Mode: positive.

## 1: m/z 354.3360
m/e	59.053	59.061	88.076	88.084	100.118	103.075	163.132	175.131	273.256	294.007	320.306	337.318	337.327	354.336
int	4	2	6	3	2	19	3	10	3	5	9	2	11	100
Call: Best ion formula, uncertain: C22H44NO2+. The call may need more than this one scan. Elutes at 4.2 min.

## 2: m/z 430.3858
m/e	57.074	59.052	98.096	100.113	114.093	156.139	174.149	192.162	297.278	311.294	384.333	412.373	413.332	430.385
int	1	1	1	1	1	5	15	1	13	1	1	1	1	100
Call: Ranked ion formulas (unconfirmed): C25H52NO4+ (61% of fragment height). If right, neutral C25H51NO4, [M+H]+. Under C25H52NO4+: fragments: 311.294 C20H39O2+, 297.278 C19H37O2+, 174.149 C9H20NO2+, 156.139 C9H18NO+, 100.113 C6H14N+, 98.096 C6H12N+. Elutes at 4.2 min.

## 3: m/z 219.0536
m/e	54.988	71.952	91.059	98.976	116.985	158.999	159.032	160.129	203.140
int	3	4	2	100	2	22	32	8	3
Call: Reads as metal adduct ion. Elutes at 4.2 min.

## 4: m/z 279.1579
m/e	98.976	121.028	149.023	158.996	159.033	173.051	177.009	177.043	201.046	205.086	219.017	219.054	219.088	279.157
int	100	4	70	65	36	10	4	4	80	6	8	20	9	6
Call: Likely calcium adduct ion: CaC10H27N2O4+. Elutes at 4.2 min.

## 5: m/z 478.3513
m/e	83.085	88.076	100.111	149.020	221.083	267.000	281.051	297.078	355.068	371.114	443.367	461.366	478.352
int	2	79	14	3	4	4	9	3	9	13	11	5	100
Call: By mass alone: 100.111 C6H14N+, 88.076 C4H10NO+. Ranked ion formulas (unconfirmed): C28H48NO5+ (41% of fragment height). Elutes at 4.2 min.

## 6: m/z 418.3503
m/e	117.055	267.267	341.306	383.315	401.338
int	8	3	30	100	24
ion	C5H9O3+	-	C21H41O3+	C23H43O4+	-
Call: Ion C23H48NO5+, likely [M+NH4]+ of C23H44O5; structure open. Likely class: Glycerolipids. Elutes at 4.3 min.

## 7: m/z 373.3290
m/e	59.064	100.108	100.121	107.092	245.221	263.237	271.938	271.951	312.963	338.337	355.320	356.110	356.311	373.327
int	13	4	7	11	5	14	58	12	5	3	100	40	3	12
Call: Best ion formula, uncertain: C22H45O4+. A better scan would help confirm this. Elutes at 4.3 min.

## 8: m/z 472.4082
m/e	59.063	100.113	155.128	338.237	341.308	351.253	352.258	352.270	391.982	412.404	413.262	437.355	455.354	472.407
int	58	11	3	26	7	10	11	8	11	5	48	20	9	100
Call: By mass alone: 155.128 C7H15N4+, 100.113 C6H14N+. Elutes at 4.3 min.

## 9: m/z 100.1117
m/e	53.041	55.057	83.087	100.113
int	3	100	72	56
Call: Best ion formula, uncertain: C6H14N+. A better scan would help confirm this. Elutes at 4.3 min.

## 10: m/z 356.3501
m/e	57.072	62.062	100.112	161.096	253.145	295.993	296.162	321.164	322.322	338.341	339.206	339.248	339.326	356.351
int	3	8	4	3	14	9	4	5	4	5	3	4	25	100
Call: Best ion formula, uncertain: C22H46NO2+. Elutes at 4.4 min.

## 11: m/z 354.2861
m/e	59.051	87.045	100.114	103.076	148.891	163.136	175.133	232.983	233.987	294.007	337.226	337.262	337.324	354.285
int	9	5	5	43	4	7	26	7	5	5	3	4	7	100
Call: Precursor loses NH3 to 337.262. By mass alone: 103.076 C5H11O2+, 87.045 C4H7O2+. Elutes at 4.4 min.

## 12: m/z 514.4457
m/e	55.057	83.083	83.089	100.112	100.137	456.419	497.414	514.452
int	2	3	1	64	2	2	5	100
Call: By mass alone: 100.112 C6H14N+. Ranked ion formulas (unconfirmed): C30H60NO5+ (49% of fragment height). Elutes at 4.5 min.

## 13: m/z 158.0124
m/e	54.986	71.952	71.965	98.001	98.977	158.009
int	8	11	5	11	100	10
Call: Reads as inorganic or metal-containing ion. Elutes at 4.5 min.

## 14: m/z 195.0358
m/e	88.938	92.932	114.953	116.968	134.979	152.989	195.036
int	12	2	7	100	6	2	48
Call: Reads as inorganic or metal-containing ion. Elutes at 4.5 min.

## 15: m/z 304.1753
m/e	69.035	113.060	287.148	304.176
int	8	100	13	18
ion	-	C6H9O2+	C14H23O6+	precursor
Call: [M+NH4]+ of C14H22O6; a weak lead is C=C(C)C(=O)OCCOCCOCCOC(=O)C(=C)C or something close to it. Likely class: Carboxylic acids and derivatives. Elutes at 4.5 min.
Possible structures for C14H22O6 [M+NH4]+ (probability): C=C(C)C(=O)OCCOCCOCCOC(=O)C(=C)C 0.47; none of these 0.53

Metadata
Organism or sample type: Mus musculus
Strain: BL6 (C57BL/6J)
Method: QTOF positive mode
Material: sciatic nerve
Genotype: wild type
Time: 36 weeks of age
Treatment: high-fat diet (54% kcal lard)
Dataset: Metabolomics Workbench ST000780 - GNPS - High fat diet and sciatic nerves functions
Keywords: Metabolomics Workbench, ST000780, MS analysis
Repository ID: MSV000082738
